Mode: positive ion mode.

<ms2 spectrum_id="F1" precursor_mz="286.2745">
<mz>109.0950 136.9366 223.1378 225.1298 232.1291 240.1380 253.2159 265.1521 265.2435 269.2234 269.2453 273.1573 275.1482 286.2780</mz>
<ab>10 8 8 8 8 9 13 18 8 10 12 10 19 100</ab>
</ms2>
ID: Not annotated. tR 472 s.

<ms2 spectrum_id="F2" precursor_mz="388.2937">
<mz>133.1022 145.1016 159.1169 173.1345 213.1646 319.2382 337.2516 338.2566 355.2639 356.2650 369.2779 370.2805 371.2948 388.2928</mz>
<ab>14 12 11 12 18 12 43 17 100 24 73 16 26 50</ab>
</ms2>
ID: Best ion formula, uncertain: C25H39O3+. The selected precursor is its M+1 isotope peak. tR 473 s.

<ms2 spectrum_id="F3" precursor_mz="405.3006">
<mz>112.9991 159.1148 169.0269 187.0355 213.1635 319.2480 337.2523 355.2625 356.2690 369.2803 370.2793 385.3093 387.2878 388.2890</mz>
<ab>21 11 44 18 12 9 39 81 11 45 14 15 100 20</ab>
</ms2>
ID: Likely formula C25H40O4 ([M+H]+, ion C25H41O4+). tR 474 s.
Fragment ions: m/z 213.1635 C16H21+; m/z 337.2523 C24H33O+ loss of CH8O3; m/z 355.2625 C24H35O2+ loss of CH6O2; m/z 369.2803 C25H37O2+ loss of 2 H2O; m/z 387.2878 C25H39O3+ loss of H2O
Candidates for C25H40O4 [M+H]+, with the chance of each: COC(=O)CCC(C)C1CCC2C3CCC4CC(O)CCC4(C)C3C3OC3C12C, p=0.20; COC(=O)CCC(C)C1CCC2C3C(=O)CC4CC(O)CCC4(C)C3CCC12C, p=0.08; 7b-Hydroxy-3-oxo-5b-cholan-24-oate, COC(=O)CCC(C)C1CCC2C3C(O)CC4CC(=O)CCC4(C)C3CCC12C, p=0.07; not listed, p=0.65

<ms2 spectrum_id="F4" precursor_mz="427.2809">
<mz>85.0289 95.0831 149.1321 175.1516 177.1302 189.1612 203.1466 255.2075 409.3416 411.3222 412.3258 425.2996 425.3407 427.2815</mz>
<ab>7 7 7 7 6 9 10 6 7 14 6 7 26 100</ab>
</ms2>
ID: Best ion formula, uncertain: C25H40NaO4+. Another ion of the same compound would help confirm this. tR 475 s.

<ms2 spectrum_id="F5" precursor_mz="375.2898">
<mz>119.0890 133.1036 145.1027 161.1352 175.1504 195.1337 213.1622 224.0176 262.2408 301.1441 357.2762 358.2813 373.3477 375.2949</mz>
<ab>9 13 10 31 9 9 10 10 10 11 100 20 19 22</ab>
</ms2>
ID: Composition C24H39O3+; not identified further. tR 479 s.

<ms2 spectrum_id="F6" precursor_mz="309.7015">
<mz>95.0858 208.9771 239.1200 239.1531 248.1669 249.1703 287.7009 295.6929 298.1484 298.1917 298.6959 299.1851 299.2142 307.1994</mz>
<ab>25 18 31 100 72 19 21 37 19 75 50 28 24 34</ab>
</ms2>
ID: Small ions: 95.0858 C7H11+. tR 483 s.

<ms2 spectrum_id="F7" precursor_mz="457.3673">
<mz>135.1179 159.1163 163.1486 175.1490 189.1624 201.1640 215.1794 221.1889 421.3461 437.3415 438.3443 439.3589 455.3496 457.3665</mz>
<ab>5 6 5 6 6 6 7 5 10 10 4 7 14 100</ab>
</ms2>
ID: Likely formula C30H48O3 ([M+H]+, ion C30H49O3+). tR 484 s.
Fragment ions: m/z 135.1179 C10H15+; m/z 159.1163 C12H15+; m/z 163.1486 C12H19+; m/z 175.1490 C13H19+; m/z 201.1640 C15H21+; m/z 215.1794 C16H23+; m/z 421.3461 C30H45O+ loss of 2 H2O; m/z 439.3589 C30H47O2+ loss of H2O; m/z 457.3665 precursor

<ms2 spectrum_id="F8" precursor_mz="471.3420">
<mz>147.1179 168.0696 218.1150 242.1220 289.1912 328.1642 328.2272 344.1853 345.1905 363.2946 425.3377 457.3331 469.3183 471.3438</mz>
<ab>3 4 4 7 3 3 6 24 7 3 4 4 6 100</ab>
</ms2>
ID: Losses from the precursor: CH2O2 to 425.3377. tR 541 s.

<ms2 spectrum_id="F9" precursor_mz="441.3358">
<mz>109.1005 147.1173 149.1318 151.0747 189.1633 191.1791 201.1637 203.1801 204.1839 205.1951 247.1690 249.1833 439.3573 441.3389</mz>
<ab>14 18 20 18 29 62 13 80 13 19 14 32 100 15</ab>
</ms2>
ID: Likely formula C29H44O3 ([M+H]+, ion C29H45O3+). tR 547 s.
Fragment ions: m/z 109.1005 C8H13+; m/z 147.1173 C11H15+; m/z 149.1318 C11H17+; m/z 151.0747 C9H11O2+; m/z 189.1633 C14H21+; m/z 191.1791 C14H23+; m/z 201.1637 C15H21+; m/z 203.1801 C15H23+; m/z 205.1951 C15H25+; m/z 247.1690 C16H23O2+; m/z 441.3389 precursor

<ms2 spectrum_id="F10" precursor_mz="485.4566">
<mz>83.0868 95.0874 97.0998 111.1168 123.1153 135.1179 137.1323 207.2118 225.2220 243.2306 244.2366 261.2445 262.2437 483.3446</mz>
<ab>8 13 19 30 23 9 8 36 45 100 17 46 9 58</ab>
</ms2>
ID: Best ion formula, uncertain: C30H61O4+. tR 562 s.

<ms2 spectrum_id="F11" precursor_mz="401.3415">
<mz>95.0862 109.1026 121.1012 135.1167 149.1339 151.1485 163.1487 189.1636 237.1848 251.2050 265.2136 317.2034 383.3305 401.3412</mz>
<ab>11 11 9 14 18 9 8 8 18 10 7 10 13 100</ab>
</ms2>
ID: Composition C27H45O2+; not identified further. tR 562 s.

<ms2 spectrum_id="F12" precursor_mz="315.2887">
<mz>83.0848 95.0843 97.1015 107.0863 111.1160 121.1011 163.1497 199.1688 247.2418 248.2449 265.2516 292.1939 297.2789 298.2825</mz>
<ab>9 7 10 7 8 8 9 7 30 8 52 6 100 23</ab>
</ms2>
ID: Tentatively methyl 11-hydroxyoctadecanoate, CCCCCCCC(O)CCCCCCCCCC(=O)OC or a related isomer (C19H38O3, [M+H]+). Likely class: Fatty Acyls. tR 578 s.
Fragment ions: m/z 83.0848 C6H11+; m/z 97.1015 C7H13+; m/z 107.0863 C8H11+; m/z 111.1160 C8H15+; m/z 121.1011 C9H13+; m/z 199.1688 C12H23O2+; m/z 247.2418 C18H31+ loss of CH8O3; m/z 265.2516 C18H33O+ loss of CH6O2; m/z 297.2789 C19H37O2+ loss of H2O
Candidates for C19H38O3 [M+H]+, with the chance of each: methyl 10-hydroxyoctadecanoate, CCCCCCCCC(O)CCCCCCCCC(=O)OC, p=0.15; methyl 11-hydroxyoctadecanoate, CCCCCCCC(O)CCCCCCCCCC(=O)OC, p=0.11; Methyl 12-hydroxyoctadecanoate, CCCCCCC(O)CCCCCCCCCCC(=O)OC, p=0.09; methyl 13-hydroxyoctadecanoate, CCCCCC(O)CCCCCCCCCCCC(=O)OC, p=0.09; methyl (9R)-9-hydroxyoctadecanoate, CCCCCCCCCC(O)CCCCCCCC(=O)OC, p=0.09; not listed, p=0.47

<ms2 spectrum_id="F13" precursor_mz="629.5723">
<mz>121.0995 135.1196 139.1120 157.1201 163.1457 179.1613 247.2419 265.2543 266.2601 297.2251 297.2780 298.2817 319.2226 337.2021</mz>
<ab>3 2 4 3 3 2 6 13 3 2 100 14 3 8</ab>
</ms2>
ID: Tentative formulas, best first: C38H77O6+, score 0.45. tR 579 s.

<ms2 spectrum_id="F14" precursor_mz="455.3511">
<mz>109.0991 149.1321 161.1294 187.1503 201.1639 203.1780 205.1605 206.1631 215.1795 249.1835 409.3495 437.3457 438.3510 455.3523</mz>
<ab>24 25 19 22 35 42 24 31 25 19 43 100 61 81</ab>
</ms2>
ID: Composition C30H47O3+; not identified further. tR 582 s.

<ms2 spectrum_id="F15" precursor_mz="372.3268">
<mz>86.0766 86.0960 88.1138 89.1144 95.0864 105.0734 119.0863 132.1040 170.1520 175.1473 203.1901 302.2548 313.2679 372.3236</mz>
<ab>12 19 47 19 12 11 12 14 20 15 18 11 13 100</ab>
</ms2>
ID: Small ions: 119.0863 C9H11+, 95.0864 C7H11+, 86.0960 C5H12N+. Commonly read as 86.0960 (leucine or isoleucine immonium), though other structures fit. tR 596 s.

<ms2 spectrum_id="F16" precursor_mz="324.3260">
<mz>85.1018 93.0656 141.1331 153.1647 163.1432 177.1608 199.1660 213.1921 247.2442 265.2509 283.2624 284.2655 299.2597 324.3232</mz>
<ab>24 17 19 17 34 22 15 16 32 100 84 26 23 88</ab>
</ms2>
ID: Small ions: 85.1018 C6H13+. tR 619 s.

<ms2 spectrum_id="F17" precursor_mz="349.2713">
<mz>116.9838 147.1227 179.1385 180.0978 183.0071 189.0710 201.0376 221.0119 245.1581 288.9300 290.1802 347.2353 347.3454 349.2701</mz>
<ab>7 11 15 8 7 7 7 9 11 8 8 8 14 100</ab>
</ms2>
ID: Best ion formula, uncertain: C20H38NaO3+. Another ion of the same compound would help confirm this. tR 623 s.

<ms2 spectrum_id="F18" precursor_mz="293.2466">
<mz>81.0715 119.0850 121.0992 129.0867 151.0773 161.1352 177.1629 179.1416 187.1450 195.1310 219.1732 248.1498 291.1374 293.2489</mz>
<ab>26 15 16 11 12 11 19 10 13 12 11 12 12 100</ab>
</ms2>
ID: Best ion formula, uncertain: C19H33O2+. This scan alone may not settle the call. tR 630 s.

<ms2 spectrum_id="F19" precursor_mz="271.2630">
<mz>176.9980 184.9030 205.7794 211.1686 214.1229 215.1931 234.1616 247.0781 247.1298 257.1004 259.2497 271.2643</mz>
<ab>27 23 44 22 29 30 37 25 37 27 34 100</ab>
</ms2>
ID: Best ion formula, uncertain: C17H35O2+. tR 631 s.

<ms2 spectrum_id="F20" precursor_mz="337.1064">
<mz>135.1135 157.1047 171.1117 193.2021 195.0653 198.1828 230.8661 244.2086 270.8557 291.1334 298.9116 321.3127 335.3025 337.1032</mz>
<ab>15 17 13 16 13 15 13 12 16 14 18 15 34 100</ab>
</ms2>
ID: Unassigned. tR 676 s.

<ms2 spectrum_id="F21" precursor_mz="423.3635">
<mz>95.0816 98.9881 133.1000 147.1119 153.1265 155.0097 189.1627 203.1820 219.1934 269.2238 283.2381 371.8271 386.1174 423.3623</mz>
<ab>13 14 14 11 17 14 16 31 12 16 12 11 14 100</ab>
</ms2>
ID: Best ion formula, uncertain: C30H47O+. This scan alone may not settle the call. tR 678 s.

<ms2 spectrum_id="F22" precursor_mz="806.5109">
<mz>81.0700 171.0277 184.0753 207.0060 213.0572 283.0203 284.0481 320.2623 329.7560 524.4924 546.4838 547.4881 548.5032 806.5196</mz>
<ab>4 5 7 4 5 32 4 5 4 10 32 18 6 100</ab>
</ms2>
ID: Small ions: 81.0700 C6H9+. tR 702 s.

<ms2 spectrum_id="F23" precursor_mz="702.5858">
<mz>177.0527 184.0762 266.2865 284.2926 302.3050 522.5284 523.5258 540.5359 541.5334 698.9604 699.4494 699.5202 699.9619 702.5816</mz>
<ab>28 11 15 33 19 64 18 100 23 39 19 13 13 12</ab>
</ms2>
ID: Likely the lipid HexCer 34:0;O2 (C40H79NO8, [M+H]+). tR 759 s.

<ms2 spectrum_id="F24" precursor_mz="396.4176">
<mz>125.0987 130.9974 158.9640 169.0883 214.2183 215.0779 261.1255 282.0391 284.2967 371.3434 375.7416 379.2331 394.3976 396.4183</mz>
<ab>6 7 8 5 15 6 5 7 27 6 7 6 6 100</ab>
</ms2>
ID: Best ion formula, uncertain: C26H54NO+. This scan alone may not settle the call. tR 769 s.

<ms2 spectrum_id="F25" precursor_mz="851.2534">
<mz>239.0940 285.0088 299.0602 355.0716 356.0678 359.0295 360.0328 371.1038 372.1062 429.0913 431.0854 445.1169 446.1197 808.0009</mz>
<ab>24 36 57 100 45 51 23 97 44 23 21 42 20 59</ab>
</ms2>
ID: Reads as siloxane background ion. tR 792 s.

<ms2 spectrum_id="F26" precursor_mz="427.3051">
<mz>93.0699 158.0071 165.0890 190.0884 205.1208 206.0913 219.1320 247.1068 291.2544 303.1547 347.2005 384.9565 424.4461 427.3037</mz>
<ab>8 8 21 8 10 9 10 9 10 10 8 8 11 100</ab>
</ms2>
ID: Small ions: 93.0699 C7H9+. tR 794 s.

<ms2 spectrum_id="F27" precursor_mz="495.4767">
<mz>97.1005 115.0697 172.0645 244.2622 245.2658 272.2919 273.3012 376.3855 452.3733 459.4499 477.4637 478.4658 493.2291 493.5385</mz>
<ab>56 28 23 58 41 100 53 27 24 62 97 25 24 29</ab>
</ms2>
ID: Best ion formula, uncertain: C32H63O3+. tR 805 s.

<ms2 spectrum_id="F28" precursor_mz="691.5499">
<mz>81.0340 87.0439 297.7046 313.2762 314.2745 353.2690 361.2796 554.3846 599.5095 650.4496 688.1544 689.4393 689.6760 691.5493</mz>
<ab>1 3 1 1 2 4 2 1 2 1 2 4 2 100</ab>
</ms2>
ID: Small ions: 87.0439 C4H7O2+, 81.0340 C5H5O+. tR 825 s.

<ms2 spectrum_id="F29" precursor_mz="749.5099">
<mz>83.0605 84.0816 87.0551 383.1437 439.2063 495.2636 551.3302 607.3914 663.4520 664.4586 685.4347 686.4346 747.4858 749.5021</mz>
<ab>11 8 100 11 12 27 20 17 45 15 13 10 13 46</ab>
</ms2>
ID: Small ions: 87.0551 C3H7N2O+, 83.0605 C4H7N2+. tR 859 s.

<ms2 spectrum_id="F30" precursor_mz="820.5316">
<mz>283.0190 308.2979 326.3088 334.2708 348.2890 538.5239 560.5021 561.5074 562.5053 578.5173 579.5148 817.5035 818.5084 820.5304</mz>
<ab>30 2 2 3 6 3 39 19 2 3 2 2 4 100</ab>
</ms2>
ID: Likely formula C40H80NO12P ([M+Na]+, ion C40H80NNaO12P+). tR 878 s.
Fragment ions: m/z 283.0190 C6H13NaO9P+; m/z 334.2708 C19H37NNaO2+; m/z 561.5074 C33H69O6+; m/z 820.5304 precursor

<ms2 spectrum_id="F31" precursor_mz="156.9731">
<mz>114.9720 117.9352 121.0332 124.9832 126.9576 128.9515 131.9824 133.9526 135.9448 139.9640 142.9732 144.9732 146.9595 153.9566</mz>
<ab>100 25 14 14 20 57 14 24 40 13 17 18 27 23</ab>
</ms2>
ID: Reads as inorganic or metal-containing ion. tR 895 s.

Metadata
Species: Mus musculus
Mass spectrometer: maXis
Material: cecum
Treatment: Streptococcus with saline
Data set: CalTech murine model autism study
Tags: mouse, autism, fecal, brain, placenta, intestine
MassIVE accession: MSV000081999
